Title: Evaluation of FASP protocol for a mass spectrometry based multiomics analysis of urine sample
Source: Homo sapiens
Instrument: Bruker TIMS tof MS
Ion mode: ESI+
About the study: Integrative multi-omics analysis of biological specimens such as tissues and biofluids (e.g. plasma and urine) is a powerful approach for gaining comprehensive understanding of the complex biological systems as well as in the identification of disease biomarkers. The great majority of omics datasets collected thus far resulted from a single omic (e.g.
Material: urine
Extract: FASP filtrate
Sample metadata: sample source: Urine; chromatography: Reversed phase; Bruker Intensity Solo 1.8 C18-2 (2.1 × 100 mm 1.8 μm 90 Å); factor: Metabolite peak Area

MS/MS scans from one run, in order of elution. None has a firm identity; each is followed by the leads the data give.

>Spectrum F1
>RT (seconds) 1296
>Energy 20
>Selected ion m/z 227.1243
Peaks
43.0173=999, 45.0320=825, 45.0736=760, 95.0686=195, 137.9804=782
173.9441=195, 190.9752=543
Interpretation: Small ions: 45.0320 C2H5O+, 43.0173 C2H3O+.

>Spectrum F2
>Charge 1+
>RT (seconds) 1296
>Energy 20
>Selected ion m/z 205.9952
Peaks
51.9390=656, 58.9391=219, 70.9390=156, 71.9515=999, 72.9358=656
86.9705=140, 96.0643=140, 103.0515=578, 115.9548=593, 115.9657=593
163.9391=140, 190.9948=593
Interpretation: Reads as inorganic or metal-containing ion. (p = 0.65)

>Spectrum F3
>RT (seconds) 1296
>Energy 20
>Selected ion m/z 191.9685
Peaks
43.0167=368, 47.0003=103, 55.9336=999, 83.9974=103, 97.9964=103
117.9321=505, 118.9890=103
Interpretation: Reads as inorganic or metal-containing ion. This scan alone may not settle the call. (p = 0.78)

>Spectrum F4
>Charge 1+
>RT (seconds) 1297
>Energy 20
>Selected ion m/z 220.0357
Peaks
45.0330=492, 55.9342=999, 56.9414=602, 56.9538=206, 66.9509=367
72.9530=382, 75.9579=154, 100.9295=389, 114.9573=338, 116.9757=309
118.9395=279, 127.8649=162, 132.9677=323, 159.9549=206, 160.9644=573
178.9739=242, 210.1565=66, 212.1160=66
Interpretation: Reads as inorganic or metal-containing ion. (p = 0.65)

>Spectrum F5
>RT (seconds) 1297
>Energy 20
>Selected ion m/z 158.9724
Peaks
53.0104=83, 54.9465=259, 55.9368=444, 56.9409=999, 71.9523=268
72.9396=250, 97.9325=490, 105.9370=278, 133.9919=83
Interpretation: Reads as inorganic or metal-containing ion. (p = 0.65)

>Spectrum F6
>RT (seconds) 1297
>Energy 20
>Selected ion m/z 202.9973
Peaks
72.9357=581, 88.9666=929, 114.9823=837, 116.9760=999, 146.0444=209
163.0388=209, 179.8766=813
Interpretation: Reads as inorganic or metal-containing ion. (p = 0.65)

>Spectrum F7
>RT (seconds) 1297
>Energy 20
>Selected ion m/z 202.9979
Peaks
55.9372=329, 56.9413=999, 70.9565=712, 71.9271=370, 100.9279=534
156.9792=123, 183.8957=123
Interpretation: Reads as inorganic or metal-containing ion. (p = 0.80)

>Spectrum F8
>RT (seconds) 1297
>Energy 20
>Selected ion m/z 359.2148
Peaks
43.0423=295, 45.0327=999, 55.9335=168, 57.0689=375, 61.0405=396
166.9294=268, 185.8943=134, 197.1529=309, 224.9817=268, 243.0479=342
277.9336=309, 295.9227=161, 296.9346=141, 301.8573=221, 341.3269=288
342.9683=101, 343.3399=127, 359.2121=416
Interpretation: Small ions: 57.0689 C4H9+, 45.0327 C2H5O+.

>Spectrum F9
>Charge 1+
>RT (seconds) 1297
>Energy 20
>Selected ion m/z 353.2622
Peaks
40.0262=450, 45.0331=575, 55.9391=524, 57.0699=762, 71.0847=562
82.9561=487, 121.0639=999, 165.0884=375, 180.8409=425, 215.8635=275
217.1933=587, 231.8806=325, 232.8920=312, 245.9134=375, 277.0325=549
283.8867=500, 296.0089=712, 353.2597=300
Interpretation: Best ion formula, uncertain: C21H37O4+. This ion alone may not settle the call. Much of the strong signal is not assigned to this ion.

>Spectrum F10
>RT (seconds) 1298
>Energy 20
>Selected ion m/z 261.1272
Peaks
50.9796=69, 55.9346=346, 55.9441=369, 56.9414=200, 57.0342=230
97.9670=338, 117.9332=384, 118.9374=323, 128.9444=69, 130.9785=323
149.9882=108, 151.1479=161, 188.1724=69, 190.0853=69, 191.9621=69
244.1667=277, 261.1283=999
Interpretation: Small ions: 151.1479 C11H19+, 57.0342 C3H5O+.

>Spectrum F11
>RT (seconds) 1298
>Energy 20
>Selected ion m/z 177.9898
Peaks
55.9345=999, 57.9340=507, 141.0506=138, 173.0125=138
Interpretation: Reads as inorganic or metal-containing ion. (p = 0.65)

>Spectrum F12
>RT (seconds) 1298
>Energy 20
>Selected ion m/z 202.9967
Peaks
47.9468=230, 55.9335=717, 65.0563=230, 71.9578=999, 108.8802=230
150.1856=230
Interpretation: Reads as inorganic or metal-containing ion. (p = 0.65)

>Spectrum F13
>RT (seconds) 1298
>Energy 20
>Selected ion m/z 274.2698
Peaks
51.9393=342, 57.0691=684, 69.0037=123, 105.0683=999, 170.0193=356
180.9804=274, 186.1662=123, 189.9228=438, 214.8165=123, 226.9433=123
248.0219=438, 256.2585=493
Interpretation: Best ion formula, uncertain: C16H36NO2+. This scan alone may not settle the call. Much of the strong signal is not assigned to this ion.

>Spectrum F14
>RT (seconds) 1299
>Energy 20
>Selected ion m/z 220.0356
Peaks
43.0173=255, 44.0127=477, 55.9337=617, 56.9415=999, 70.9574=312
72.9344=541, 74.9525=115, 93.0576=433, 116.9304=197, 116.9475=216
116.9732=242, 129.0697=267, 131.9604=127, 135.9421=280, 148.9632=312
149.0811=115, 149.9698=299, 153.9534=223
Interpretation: Reads as inorganic or metal-containing ion. (p = 0.65)

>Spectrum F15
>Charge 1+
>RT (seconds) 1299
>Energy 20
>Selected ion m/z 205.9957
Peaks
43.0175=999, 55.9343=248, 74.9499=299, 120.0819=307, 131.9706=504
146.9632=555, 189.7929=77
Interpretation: Reads as inorganic or metal-containing ion. (p = 0.65)

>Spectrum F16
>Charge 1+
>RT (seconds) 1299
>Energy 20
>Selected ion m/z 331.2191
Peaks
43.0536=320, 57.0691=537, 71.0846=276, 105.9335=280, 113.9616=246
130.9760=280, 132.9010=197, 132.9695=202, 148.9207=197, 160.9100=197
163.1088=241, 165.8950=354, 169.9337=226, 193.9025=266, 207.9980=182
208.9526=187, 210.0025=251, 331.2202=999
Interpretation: Small ions: 71.0846 C5H11+, 57.0691 C4H9+, 43.0536 C3H7+.

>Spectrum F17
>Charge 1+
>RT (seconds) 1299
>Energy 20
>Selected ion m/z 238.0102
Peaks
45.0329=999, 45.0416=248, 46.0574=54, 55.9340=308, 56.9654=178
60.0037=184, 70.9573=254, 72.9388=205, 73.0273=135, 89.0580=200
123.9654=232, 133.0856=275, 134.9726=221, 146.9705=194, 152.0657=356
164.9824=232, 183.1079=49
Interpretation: Small ions: 89.0580 C4H9O2+, 73.0273 C3H5O2+, 45.0329 C2H5O+. Often a marker: 89.0580 (polyethylene glycol unit); isomers are possible.

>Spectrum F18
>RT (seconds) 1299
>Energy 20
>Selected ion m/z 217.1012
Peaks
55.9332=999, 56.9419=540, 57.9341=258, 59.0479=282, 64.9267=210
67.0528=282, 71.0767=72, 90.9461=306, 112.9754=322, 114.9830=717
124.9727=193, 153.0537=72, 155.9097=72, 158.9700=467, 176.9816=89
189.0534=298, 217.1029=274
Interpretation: Reads as inorganic or metal-containing ion. This scan alone may not settle the call. (p = 0.77)

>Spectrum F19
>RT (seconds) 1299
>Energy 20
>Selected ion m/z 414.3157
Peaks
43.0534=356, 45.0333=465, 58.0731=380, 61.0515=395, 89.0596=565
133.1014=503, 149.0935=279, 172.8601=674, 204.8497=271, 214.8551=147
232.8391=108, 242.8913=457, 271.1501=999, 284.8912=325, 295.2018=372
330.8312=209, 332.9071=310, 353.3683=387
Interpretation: Best ion formula, uncertain: C23H44NO5+. This scan alone may not settle the call. Much of the strong signal is not assigned to this ion.

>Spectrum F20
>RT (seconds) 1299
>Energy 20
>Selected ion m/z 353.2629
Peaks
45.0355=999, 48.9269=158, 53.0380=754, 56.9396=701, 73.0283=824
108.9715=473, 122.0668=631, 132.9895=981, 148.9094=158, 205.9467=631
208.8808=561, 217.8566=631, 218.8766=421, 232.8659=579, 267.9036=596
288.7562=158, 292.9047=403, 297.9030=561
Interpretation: Best ion formula, uncertain: C21H37O4+. This ion alone may not settle the call. Much of the strong signal is not assigned to this ion.

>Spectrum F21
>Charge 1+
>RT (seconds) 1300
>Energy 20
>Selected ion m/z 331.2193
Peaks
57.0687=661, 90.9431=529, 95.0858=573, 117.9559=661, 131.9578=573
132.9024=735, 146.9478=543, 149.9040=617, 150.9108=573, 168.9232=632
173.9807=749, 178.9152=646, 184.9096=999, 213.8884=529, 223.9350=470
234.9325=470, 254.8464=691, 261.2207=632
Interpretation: Small ions: 95.0858 C7H11+, 57.0687 C4H9+.

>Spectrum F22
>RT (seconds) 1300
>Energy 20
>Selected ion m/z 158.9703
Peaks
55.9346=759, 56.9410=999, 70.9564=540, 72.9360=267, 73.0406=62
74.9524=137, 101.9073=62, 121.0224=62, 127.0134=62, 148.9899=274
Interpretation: Reads as inorganic or metal-containing ion. This scan alone may not settle the call. (p = 0.77)

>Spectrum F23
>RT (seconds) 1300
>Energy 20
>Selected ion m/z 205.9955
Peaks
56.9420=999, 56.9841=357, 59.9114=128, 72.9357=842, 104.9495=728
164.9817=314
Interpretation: Reads as inorganic or metal-containing ion. (p = 0.65)

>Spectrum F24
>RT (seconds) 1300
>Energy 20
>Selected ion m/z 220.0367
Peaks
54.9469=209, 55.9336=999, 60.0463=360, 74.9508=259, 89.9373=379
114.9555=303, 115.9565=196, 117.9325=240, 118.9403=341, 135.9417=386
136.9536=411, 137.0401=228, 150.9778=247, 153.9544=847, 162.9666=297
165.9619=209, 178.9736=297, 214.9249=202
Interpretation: Reads as inorganic or metal-containing ion. (p = 0.65)

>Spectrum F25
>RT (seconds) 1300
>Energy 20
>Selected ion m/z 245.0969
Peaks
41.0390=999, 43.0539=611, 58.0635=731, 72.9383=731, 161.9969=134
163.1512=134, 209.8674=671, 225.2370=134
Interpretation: Small ions: 58.0635 C3H8N+, 43.0539 C3H7+, 41.0390 C3H5+. The spectrum may be mixed.
